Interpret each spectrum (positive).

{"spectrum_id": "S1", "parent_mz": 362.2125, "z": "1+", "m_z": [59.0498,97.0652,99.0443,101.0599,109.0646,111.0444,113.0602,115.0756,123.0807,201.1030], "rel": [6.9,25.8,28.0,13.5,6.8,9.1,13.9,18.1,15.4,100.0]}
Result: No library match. No confident formula. Small ions: 115.0756 C6H11O2+, 113.0602 C6H9O2+, 111.0444 C6H7O2+, 101.0599 C5H9O2+, 99.0443 C5H7O2+, 97.0652 C6H9O+, 59.0498 C3H7O+. It comes off at 4.3 min.

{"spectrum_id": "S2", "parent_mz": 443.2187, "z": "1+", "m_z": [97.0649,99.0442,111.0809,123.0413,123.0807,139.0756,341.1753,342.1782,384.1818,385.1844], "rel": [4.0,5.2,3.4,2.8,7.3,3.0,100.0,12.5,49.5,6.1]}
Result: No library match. Tentative formulas, best first: C24H31N2O6+ (score 0.72, explains 78%). Top candidate: [M+H]+ of C24H30N2O6. If C24H31N2O6+: assigned ions: 384.1818 C22H26NO5+, 341.1753 C21H25O4+, 99.0442 C5H7O2+, 97.0649 C6H9O+. It comes off at 4.5 min.

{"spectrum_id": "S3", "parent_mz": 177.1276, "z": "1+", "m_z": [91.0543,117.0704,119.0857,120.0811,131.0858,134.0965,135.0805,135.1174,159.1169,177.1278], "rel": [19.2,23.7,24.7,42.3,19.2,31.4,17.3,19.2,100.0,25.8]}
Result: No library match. No confident formula. Mass differences fit H2O to 159.1169, C2H2O to 135.1174, C3H6 to 135.0805, C2H6O to 131.0858. Small ions: 159.1169 C12H15+, 135.1174 C10H15+, 134.0965 C9H12N+, 131.0858 C10H11+, 120.0811 C8H10N+, 119.0857 C9H11+, 117.0704 C9H9+, 91.0543 C7H7+. Often a marker: 120.0811 (phenylalanine immonium), 91.0543 (benzyl or tropylium); isomers are possible. It comes off at 3.8 min.

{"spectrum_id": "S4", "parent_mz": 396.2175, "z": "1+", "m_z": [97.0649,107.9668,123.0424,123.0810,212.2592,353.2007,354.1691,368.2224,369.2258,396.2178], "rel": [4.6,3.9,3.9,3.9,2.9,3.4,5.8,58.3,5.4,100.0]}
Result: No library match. No confident formula. Mass differences fit CO to 368.2224. Small ions: 97.0649 C6H9O+. It comes off at 4.8 min.

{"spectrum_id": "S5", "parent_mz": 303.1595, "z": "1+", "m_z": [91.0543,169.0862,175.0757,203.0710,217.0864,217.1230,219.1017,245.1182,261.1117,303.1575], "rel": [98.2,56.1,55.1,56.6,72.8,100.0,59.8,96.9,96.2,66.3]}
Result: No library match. No confident formula. Mass differences fit C3H6 to 261.1117. Small ions: 91.0543 C7H7+. Often a marker: 91.0543 (benzyl or tropylium); isomers are possible. It comes off at 5.4 min.

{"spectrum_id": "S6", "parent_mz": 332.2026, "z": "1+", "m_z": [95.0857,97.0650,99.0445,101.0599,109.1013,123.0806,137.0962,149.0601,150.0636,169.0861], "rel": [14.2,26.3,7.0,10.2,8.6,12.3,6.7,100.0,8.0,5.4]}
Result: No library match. No confident formula. Small ions: 109.1013 C8H13+, 101.0599 C5H9O2+, 99.0445 C5H7O2+, 97.0650 C6H9O+, 95.0857 C7H11+. It comes off at 4.3 min.

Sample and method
Organism: Homo sapiens
MS platform: Q Exactive
Sample: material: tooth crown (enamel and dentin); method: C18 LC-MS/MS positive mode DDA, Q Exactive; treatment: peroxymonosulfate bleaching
Dataset: phase 3 300 human teeth samples
